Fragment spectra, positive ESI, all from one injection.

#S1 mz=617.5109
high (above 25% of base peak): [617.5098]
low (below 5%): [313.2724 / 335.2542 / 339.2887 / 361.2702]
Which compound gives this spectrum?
Tentative composition C37H70NaO5+. tR 715 s. Energy setting: 25.

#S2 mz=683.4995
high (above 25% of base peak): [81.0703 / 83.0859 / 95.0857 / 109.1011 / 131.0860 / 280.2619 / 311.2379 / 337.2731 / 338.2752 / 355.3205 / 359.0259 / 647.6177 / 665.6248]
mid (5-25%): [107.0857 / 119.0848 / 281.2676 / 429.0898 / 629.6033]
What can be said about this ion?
Ion formula C41H72KO5+; adduct and structure open. This ion alone may not settle the call. tR 717 s. Energy setting: 25.

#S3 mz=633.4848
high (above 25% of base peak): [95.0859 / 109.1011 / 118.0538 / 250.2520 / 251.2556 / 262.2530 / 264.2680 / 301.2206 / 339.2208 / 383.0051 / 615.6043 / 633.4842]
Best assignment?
Ion formula C37H70KO5+; adduct and structure open. This ion alone may not settle the call. Much of the strong signal is not assigned to this ion. tR 719 s. Energy setting: 25.

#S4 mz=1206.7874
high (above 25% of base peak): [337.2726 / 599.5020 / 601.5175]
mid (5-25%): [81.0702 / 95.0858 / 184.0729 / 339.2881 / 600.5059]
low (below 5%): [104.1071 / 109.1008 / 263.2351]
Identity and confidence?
Tentative composition C63H118NO16P2+. Much of the strong signal is not assigned to this ion. tR 722 s. Energy setting: 25.

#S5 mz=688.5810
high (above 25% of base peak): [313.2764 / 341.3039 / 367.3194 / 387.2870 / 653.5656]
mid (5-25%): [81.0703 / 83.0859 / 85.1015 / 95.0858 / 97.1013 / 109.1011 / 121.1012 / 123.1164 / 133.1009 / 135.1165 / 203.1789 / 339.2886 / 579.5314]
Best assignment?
Low-mass fragments fit 135.1165 C10H15+, 133.1009 C10H13+, 123.1164 C9H15+, 121.1012 C9H13+, 109.1011 C8H13+, 97.1013 C7H13+, 95.0858 C7H11+, 85.1015 C6H13+, 83.0859 C6H11+, 81.0703 C6H9+. No formula scored well. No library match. tR 724 s. Energy setting: 25.

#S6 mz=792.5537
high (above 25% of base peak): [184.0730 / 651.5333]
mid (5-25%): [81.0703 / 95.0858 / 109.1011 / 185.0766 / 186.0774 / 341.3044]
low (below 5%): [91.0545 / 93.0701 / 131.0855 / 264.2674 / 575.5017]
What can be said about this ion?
Ion formula C45H79NO8P+; adduct and structure open. tR 725 s. Energy setting: 25.

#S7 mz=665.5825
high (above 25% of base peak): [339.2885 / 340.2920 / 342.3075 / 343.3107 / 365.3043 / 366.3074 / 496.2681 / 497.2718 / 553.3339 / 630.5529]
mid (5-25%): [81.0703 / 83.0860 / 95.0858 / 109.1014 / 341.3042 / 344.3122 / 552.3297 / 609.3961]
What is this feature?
Low-mass fragments fit 109.1014 C8H13+, 95.0858 C7H11+, 83.0860 C6H11+, 81.0703 C6H9+. No formula scored well. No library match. tR 726 s. Energy setting: 25.

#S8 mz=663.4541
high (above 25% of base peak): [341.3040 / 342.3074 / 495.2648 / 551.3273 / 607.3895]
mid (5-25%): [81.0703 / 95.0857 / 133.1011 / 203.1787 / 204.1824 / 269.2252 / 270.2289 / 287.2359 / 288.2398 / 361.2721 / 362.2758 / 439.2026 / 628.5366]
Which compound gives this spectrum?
Ion formula C42H64O4P+; adduct and structure open. A better scan would help confirm this. The spectrum may be mixed. tR 727 s. Energy setting: 25.

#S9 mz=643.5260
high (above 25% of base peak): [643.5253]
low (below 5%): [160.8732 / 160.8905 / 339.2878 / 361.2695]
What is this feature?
Ion formula C39H72NaO5+; adduct and structure open. A better scan would help confirm this. tR 729 s. Energy setting: 25.

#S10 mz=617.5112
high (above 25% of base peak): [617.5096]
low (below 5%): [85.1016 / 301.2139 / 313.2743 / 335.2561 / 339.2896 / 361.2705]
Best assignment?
Likely formula C37H70O5 ([M+Na]+, ion C37H70NaO5+). tR 729 s. Energy setting: 25.
Peak assignments: 617.5096 C37H70NaO5+ precursor; 361.2705 C21H38NaO3+; 339.2896 C21H39O3+; 335.2561 C19H36NaO3+; 313.2743 C19H37O3+; 301.2139 C18H30NaO2+; 85.1016 C6H13+

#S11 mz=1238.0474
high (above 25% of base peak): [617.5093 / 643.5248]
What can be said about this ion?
Tentative composition C78H141O10+. This ion alone may not settle the call. Much of the strong signal is not assigned to this ion. tR 729 s. Energy setting: 25.

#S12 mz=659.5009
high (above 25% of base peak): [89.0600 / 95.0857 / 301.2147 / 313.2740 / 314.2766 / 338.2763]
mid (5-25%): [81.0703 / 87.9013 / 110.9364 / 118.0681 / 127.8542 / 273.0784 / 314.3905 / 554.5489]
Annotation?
Tentative composition C37H72O7P+. A better scan would help confirm this. tR 729 s. Energy setting: 25.

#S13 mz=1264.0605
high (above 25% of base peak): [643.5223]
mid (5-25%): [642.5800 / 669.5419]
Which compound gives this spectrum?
Ion formula C78H144NaO10+; adduct and structure open. This ion alone may not settle the call. Much of the strong signal is not assigned to this ion. tR 730 s. Energy setting: 25.

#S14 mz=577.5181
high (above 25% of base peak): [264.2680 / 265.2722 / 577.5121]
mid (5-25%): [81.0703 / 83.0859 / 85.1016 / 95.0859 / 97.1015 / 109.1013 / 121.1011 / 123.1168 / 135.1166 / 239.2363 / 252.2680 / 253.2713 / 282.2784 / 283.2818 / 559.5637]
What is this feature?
Low-mass fragments fit 135.1166 C10H15+, 123.1168 C9H15+, 121.1011 C9H13+, 109.1013 C8H13+, 97.1015 C7H13+, 95.0859 C7H11+, 85.1016 C6H13+, 83.0859 C6H11+, 81.0703 C6H9+. No formula scored well. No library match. tR 730 s. Energy setting: 25.

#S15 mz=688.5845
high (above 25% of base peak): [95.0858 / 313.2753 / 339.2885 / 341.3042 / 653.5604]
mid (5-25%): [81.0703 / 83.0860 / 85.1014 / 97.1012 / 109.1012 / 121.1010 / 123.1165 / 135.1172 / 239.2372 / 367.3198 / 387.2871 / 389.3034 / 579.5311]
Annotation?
Tentative composition C43H78NO5+. tR 732 s. Energy setting: 25.
Peak assignments: 367.3198 C23H43O3+; 341.3042 C21H41O3+; 339.2885 C21H39O3+; 313.2753 C19H37O3+; 239.2372 C16H31O+; 135.1172 C10H15+; 123.1165 C9H15+; 121.1010 C9H13+; 109.1012 C8H13+; 97.1012 C7H13+; 95.0858 C7H11+; 85.1014 C6H13+; 83.0860 C6H11+; 81.0703 C6H9+

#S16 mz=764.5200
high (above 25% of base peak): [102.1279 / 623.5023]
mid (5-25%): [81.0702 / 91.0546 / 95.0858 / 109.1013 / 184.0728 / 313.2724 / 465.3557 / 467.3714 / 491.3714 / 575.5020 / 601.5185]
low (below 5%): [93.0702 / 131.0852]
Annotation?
Ion formula C43H75NO8P+; adduct and structure open. The spectrum may be mixed. tR 732 s. Energy setting: 25.

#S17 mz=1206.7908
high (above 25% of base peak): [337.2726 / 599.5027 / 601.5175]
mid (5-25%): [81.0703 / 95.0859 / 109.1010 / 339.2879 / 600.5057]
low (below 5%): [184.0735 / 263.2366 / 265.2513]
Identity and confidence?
Tentative composition C63H118NO16P2+. Much of the strong signal is not assigned to this ion. tR 734 s. Energy setting: 25.

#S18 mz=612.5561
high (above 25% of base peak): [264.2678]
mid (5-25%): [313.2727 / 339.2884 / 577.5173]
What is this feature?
Ion formula C37H74NO5+; adduct and structure open. tR 736 s. Energy setting: 25.

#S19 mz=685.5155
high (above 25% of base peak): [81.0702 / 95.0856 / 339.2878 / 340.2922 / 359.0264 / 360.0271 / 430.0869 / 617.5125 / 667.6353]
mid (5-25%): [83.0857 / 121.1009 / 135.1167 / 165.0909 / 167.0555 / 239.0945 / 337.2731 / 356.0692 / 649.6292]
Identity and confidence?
Ion formula C41H74KO5+; adduct and structure open. This ion alone may not settle the call. tR 737 s. Energy setting: 25.

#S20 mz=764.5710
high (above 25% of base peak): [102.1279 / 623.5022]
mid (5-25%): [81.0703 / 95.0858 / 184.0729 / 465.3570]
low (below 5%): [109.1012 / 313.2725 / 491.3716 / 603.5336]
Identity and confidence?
Low-mass fragments fit 102.1279 C6H16N+, 95.0858 C7H11+, 81.0703 C6H9+. No formula scored well. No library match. The spectrum may be mixed. tR 737 s. Energy setting: 25.

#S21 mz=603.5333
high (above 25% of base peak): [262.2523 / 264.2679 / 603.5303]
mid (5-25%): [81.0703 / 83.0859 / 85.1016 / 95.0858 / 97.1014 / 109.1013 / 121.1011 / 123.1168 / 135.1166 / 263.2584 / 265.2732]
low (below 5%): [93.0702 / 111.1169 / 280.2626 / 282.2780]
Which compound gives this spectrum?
Low-mass fragments fit 135.1166 C10H15+, 123.1168 C9H15+, 121.1011 C9H13+, 111.1169 C8H15+, 109.1013 C8H13+, 97.1014 C7H13+, 95.0858 C7H11+, 93.0702 C7H9+, 85.1016 C6H13+, 83.0859 C6H11+, 81.0703 C6H9+. No formula scored well. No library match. tR 739 s. Energy setting: 25.

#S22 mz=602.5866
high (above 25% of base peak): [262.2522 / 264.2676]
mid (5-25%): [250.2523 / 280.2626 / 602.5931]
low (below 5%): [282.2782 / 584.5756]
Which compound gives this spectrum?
Ion formula C40H76NO2+; adduct and structure open. tR 740 s. Energy setting: 25.

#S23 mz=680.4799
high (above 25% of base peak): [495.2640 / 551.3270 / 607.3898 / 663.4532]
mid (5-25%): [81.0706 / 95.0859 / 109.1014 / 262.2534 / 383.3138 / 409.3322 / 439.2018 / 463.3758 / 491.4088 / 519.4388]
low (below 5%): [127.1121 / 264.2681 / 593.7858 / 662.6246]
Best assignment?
Likely Tris(2,4-di-tert-butylphenyl)phosphate, CC(C)(C)c1ccc(OP(=O)(Oc2ccc(C(C)(C)C)cc2C(C)(C)C)Oc2ccc(C(C)(C)C)cc2C(C)(C)C)c(C(C)(C)C)c1 or a close isomer (C42H63O4P, [M+NH4]+). tR 741 s. Energy setting: 25.
Ranked candidates for C42H63O4P [M+NH4]+: Tris(2,4-di-tert-butylphenyl)phosphate, CC(C)(C)c1ccc(OP(=O)(Oc2ccc(C(C)(C)C)cc2C(C)(C)C)Oc2ccc(C(C)(C)C)cc2C(C)(C)C)c(C(C)(C)C)c1 (0.35); tris(3,5-ditert-butylphenyl) phosphate, CC(C)(C)c1cc(OP(=O)(Oc2cc(C(C)(C)C)cc(C(C)(C)C)c2)Oc2cc(C(C)(C)C)cc(C(C)(C)C)c2)cc(C(C)(C)C)c1 (0.04); other (0.61)
Peak assignments: 663.4532 C42H64O4P+ (NH3 lost); 607.3898 C38H56O4P+ (C4H11N lost); 551.3270 C34H48O4P+ (C8H19N lost); 264.2681 C18H34N+; 262.2534 C18H32N+; 127.1121 C8H15O+; 109.1014 C8H13+; 95.0859 C7H11+; 81.0706 C6H9+

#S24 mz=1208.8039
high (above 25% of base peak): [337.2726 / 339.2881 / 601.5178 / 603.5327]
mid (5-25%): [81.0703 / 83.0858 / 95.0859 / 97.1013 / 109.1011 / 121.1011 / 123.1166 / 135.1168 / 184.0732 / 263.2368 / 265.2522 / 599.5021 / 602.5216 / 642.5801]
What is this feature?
Tentative composition C63H120NO16P2+. Much of the strong signal is not assigned to this ion. tR 744 s. Energy setting: 25.

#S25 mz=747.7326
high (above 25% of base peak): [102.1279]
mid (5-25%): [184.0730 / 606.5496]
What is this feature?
Low-mass fragments fit 102.1279 C6H16N+. Tentative formulas, best first: C48H95N2O3+, score 0.19. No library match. tR 745 s. Energy setting: 25.

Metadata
Instrument: Thermo Q Exactive Plus Orbitrap
Run details: method: positive mode, reversed phase C18; run type: pooled QC; chromatography: Reversed phase; ACQUITY UPLC CSH C18 (100 x 2.1mm,1.7um); material: Liver
Dataset: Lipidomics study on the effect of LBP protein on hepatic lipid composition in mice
